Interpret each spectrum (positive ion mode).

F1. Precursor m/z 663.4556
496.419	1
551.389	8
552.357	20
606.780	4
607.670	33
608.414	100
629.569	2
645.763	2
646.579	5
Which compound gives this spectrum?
The ion is C42H64O4P+. A better scan would help confirm this. Observed at 1473 s.

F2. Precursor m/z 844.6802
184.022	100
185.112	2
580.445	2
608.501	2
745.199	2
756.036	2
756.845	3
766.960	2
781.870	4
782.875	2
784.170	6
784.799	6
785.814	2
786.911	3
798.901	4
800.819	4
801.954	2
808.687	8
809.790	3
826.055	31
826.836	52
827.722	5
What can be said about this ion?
Best ion formula, uncertain: C48H95NO8P+. A better scan would help confirm this. Observed at 1474 s.

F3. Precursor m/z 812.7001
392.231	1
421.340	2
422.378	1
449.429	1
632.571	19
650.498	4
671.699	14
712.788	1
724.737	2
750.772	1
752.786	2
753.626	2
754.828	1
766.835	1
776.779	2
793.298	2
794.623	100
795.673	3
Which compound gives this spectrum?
The ion is C48H94NO8+. A better scan would help confirm this. Some main peaks are unassigned, so the spectrum may be mixed. Observed at 1476 s.

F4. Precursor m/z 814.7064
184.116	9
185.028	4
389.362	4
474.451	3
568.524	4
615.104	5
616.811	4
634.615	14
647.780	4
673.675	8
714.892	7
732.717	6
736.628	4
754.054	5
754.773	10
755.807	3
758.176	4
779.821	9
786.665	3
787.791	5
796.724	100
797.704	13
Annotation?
Best ion formula, uncertain: C48H94NO8+. What was isolated is the M+2 isotope of that ion. Observed at 1477 s.

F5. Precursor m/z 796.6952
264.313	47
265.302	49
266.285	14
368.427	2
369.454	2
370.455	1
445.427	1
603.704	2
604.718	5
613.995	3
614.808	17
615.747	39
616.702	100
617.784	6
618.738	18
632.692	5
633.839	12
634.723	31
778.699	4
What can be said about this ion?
The ion is C48H92NO7+. What was isolated is the M+2 isotope of that ion. Observed at 1478 s.

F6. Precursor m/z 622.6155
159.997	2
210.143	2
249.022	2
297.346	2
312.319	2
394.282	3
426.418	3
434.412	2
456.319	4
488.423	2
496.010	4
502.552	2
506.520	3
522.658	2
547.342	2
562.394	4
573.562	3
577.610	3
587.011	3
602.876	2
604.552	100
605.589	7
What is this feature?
Best ion formula, uncertain: C40H80NO3+. Some main peaks are unassigned, so the spectrum may be mixed. Observed at 1481 s.

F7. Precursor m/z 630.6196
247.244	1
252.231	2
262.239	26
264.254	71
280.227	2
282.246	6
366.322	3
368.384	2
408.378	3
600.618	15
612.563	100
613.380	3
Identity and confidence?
Likely inorganic or metal-containing ion. Estimated probability 0.80. Observed at 1485 s.

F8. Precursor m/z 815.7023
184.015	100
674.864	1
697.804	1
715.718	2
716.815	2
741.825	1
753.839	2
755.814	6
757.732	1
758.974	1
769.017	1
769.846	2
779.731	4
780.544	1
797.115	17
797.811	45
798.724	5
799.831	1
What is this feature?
Tentatively the lipid SM 42:1;O2 (C47H95N2O6P, [M+H]+). A better scan would help confirm this. Estimated probability 0.59. Observed at 1485 s.

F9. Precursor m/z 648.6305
425.240	3
449.550	4
479.584	4
480.483	3
506.725	5
518.563	4
536.484	7
548.710	3
582.440	3
586.720	4
588.485	15
590.434	7
591.421	8
592.405	21
593.256	8
602.534	5
604.610	5
606.755	5
612.734	7
629.695	9
630.595	100	C42H78O3+•
631.541	22
Best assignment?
Best ion formula, uncertain: C42H82NO3+. Estimated probability 0.52. Observed at 1486 s.

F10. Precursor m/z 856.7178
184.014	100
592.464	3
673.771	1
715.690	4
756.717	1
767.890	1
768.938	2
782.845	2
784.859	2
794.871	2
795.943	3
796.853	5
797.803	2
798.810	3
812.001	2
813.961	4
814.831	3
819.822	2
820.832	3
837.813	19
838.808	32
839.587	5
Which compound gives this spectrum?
Tentatively the lipid PE 45:0 (C50H100NO8P, [M+H-H2O]+). Estimated probability 0.50. Observed at 1494 s.

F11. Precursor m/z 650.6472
95.086	3
97.102	2
109.102	2
111.117	1
123.117	1
254.285	1
266.285	18	C18H36N+
284.296	37	C18H38NO+
302.306	9	C18H40NO2+
349.348	2
366.374	4
614.626	7	C42H80NO+ (2 H2O lost)
632.636	100	C42H82NO2+ (H2O lost)
650.643	4	precursor
What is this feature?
Tentatively the lipid Cer 42:1;O2 (C42H83NO3, [M+H]+). Estimated probability 0.67. Observed at 1496 s.

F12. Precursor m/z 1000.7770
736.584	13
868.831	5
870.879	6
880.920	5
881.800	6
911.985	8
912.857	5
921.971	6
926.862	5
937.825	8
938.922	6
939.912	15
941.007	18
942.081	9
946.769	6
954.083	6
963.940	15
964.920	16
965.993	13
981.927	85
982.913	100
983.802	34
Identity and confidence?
Best ion formula, uncertain: C60H107NO8P+. A better scan would help confirm this. Some main peaks are unassigned, so the spectrum may be mixed. Observed at 1496 s.

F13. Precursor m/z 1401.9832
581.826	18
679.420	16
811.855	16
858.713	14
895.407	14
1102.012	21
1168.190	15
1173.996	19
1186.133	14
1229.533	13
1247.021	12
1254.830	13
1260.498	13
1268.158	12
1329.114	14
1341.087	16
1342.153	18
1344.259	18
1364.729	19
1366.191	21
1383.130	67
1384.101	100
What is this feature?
Best ion formula, uncertain: C77H143O17P2+. Another ion of the same compound would help confirm this. Some main peaks are unassigned, so the spectrum may be mixed. Observed at 1499 s.

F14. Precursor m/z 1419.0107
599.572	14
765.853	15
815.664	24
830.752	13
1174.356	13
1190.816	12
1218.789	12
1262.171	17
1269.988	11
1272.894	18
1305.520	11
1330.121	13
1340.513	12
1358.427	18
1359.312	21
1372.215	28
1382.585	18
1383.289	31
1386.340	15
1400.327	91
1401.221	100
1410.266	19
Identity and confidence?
Best ion formula, uncertain: C77H146NO17P2+. Some main peaks are unassigned, so the spectrum may be mixed. Observed at 1500 s.

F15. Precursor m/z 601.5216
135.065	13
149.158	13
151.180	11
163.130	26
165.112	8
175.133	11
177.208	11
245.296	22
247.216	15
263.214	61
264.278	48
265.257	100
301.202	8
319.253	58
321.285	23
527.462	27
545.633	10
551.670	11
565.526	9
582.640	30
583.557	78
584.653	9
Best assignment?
Best ion formula, uncertain: C39H69O4+. A better scan would help confirm this. Some main peaks are unassigned, so the spectrum may be mixed. Observed at 1504 s.

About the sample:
Organism or sample type: Homo sapiens
Mass spectrometer: LTQ Orbitrap Velos
Time: 24 h
Material: cells
Strain: HEK293T-ACE2
Treatment: SARS-CoV-2 infection (USA-WA1/2020)
Dataset: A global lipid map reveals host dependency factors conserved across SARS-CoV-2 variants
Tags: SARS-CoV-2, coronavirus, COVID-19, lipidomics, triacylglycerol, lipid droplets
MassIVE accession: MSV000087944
